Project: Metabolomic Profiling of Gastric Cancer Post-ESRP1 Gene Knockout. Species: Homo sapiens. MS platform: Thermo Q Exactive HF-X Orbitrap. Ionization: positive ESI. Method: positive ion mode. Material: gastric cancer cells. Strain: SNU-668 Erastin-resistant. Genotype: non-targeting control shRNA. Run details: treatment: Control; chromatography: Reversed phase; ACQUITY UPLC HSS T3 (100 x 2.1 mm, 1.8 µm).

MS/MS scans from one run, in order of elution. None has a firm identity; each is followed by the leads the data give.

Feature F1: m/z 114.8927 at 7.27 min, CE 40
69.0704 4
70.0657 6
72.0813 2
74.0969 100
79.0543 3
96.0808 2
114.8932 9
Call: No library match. No confident formula.

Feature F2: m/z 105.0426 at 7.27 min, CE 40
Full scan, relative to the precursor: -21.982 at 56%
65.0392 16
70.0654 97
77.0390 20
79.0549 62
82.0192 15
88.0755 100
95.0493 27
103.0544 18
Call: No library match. No confident formula.

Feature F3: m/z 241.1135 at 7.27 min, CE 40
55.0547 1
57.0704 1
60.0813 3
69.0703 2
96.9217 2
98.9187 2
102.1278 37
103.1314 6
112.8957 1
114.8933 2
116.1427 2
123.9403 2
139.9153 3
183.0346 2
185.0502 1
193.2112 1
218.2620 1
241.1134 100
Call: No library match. No confident formula. Low-mass fragments fit 60.0813 C3H10N+. The spectrum may be mixed.

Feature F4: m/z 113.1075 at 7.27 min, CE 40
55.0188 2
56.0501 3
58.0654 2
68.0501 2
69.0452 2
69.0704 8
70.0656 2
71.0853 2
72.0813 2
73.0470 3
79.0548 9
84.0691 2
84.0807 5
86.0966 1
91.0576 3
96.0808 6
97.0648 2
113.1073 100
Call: Ion C6H13N2+, likely [M+H]+ of C6H12N2; structure open. Confidence 0.82. The spectrum may be mixed.
Peak assignments: 56.0501: C3H6N+ (loss of C3H7N) | 58.0654: C3H8N+ (loss of C3H5N) | 68.0501: C4H6N+ (loss of C2H7N) | 69.0452: C3H5N2+ (loss of C3H8) | 69.0704: C5H9+ (loss of CH4N2) | 70.0656: C4H8N+ (loss of C2H5N) | 71.0853: C5H11+ (loss of CH2N2) | 72.0813: C4H10N+ (loss of C2H3N) | 84.0807: C5H10N+ (loss of CH3N) | 86.0966: C5H12N+ (loss of HCN) | 96.0808: C6H10N+ (loss of NH3) | 113.1073: C6H13N2+ (precursor)

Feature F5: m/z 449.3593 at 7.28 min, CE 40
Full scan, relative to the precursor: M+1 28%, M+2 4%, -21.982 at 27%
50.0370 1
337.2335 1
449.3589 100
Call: Ion C26H50NaO4+, likely [M+Na]+ of C26H50O4; structure open.

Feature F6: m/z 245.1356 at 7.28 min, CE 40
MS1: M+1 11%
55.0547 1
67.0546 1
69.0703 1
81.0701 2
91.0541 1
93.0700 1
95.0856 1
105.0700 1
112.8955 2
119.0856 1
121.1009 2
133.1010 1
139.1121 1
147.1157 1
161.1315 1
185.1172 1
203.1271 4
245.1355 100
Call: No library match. No confident formula. Low-mass fragments fit 133.1010 C10H13+, 121.1009 C9H13+, 119.0856 C9H11+, 105.0700 C8H9+, 95.0856 C7H11+, 93.0700 C7H9+, 91.0541 C7H7+, 81.0701 C6H9+, 69.0703 C5H9+, 67.0546 C5H7+, 55.0547 C4H7+. Possible markers: 91.0541 (benzyl or tropylium).

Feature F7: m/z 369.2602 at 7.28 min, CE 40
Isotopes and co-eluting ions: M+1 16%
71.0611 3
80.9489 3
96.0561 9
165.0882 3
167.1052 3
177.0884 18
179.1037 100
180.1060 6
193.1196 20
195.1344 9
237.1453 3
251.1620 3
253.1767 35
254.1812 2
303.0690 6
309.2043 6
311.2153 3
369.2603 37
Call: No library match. Formula candidates: C17H33N6O3+ (69% of fragment height). Low-mass fragments fit 96.0561 C4H6N3+.

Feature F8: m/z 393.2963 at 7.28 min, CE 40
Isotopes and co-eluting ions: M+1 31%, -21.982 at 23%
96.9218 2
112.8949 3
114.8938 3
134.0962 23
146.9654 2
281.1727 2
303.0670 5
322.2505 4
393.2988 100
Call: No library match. No confident formula. Low-mass fragments fit 134.0962 C9H12N+.

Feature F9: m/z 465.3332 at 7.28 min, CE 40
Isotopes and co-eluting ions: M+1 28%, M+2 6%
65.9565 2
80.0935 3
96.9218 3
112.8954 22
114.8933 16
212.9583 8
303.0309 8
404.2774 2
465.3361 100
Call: The ion is C26H50KO4+. Another ion of the same compound would help confirm this.

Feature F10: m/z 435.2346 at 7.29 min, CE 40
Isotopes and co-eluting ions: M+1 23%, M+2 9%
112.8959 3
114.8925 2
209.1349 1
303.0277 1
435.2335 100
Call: The ion is C19H40KO8+. Another ion of the same compound would help confirm this.

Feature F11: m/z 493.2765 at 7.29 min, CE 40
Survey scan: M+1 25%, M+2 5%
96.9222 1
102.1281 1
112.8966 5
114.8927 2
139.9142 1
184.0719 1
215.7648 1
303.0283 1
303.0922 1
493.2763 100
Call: The ion is C22H46KO9+. Another ion of the same compound would help confirm this.

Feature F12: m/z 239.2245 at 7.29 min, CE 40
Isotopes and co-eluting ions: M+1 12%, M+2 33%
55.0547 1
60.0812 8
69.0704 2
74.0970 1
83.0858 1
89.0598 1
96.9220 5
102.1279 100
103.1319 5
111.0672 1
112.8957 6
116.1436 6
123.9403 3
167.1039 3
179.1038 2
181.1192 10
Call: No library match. No confident formula. Low-mass fragments fit 116.1436 C7H18N+, 102.1279 C6H16N+, 60.0812 C3H10N+.

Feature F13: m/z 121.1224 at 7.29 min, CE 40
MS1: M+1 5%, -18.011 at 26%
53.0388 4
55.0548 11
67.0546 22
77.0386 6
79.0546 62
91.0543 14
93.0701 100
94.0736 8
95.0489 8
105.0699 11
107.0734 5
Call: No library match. No confident formula.

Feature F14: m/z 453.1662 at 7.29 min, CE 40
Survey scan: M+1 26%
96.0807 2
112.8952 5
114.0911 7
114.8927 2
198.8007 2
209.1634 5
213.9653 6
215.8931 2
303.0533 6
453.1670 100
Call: Tentative composition C24H30KO6+. Another ion of the same compound would help confirm this.

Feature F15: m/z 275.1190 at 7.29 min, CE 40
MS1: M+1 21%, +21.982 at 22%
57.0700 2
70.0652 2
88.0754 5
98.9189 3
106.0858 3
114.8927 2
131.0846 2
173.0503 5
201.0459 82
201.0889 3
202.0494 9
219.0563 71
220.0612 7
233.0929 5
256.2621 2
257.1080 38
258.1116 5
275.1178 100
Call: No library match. No confident formula. Precursor loses H2O to 257.1080, C4H8 to 219.0563. Low-mass fragments fit 88.0754 C4H10NO+.

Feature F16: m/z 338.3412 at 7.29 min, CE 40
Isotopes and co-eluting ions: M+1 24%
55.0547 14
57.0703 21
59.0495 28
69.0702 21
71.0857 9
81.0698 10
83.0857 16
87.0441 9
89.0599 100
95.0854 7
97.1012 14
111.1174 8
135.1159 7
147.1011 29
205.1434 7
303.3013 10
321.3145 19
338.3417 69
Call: The ion is C22H44NO+.

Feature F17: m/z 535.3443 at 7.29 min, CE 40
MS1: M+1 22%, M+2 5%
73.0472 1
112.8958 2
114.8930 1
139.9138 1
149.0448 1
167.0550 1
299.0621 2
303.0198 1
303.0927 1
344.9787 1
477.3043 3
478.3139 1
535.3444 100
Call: Reads as siloxane background ion. Confidence 0.95.

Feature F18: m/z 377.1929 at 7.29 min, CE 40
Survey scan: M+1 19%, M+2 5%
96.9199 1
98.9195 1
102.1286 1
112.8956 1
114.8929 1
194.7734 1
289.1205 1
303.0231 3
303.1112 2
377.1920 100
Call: The ion is C16H34KO7+. Another ion of the same compound would help confirm this.

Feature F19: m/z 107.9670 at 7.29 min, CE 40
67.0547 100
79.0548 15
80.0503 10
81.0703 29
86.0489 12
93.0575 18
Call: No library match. No confident formula.

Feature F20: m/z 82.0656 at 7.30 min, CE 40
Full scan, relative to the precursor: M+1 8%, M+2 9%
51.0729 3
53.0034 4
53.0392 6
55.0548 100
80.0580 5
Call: Tentative composition C5H8N+. Confidence 0.64.
Peak assignments: 53.0392: C4H5+ (loss of CH3N) | 55.0548: C4H7+ (loss of HCN)

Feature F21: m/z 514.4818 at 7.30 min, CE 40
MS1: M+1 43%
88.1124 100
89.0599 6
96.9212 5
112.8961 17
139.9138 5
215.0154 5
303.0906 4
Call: Tentative composition C31H64NO4+. This scan alone may not settle the call. Confidence 0.80.

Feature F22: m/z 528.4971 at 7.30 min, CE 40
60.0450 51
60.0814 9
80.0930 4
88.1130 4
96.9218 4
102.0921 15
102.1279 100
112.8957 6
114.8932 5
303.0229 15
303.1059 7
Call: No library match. Formula candidates: C32H66NO4+ (49% of fragment height). Low-mass fragments fit 102.1279 C6H16N+, 60.0814 C3H10N+, 60.0450 C2H6NO+. The spectrum may be mixed.

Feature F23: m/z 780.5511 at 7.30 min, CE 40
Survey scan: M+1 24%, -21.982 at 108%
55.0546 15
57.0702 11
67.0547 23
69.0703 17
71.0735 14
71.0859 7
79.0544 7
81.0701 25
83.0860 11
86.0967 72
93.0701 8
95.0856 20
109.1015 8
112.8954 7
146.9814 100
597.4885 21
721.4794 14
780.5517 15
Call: Ion C42H80NNaO8P+, likely [M+Na]+ of C42H80NO8P; structure open. Likely class: Glycerophospholipids. Confidence 0.90.
Peak assignments: 55.0546: C4H7+ | 57.0702: C4H9+ | 67.0547: C5H7+ | 69.0703: C5H9+ | 71.0859: C5H11+ | 79.0544: C6H7+ | 81.0701: C6H9+ | 83.0860: C6H11+ | 86.0967: C5H12N+ | 93.0701: C7H9+ | 95.0856: C7H11+ | 109.1015: C8H13+ | 146.9814: C2H5NaO4P+ | 597.4885: C39H65O4+ (loss of C3H15NNaO4P) | 721.4794: C39H71NaO8P+ (loss of C3H9N) | 780.5517: C42H80NNaO8P+ (precursor)

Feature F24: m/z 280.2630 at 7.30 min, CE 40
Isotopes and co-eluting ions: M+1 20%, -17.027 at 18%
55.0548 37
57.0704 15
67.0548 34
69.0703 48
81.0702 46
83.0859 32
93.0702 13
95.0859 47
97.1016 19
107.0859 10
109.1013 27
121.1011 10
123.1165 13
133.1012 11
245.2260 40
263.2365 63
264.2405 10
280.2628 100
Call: A weak lead: FA 18:2 amide, C18H33NO, [M+H]+. Confidence 0.66.
Peak assignments: 55.0548: C4H7+ | 57.0704: C4H9+ | 67.0548: C5H7+ | 69.0703: C5H9+ | 81.0702: C6H9+ (loss of C12H25NO) | 83.0859: C6H11+ (loss of C12H23NO) | 93.0702: C7H9+ (loss of C11H25NO) | 95.0859: C7H11+ (loss of C11H23NO) | 97.1016: C7H13+ (loss of C11H21NO) | 107.0859: C8H11+ (loss of C10H23NO) | 109.1013: C8H13+ (loss of C10H21NO) | 121.1011: C9H13+ (loss of C9H21NO) | 123.1165: C9H15+ (loss of C9H19NO) | 133.1012: C10H13+ (loss of C8H21NO) | 245.2260: C18H29+ (loss of H2O + NH3) | 263.2365: C18H31O+ (loss of NH3) | 280.2628: C18H34NO+ (precursor)

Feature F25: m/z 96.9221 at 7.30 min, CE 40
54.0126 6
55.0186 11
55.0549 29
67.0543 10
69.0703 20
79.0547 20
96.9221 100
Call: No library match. No confident formula.
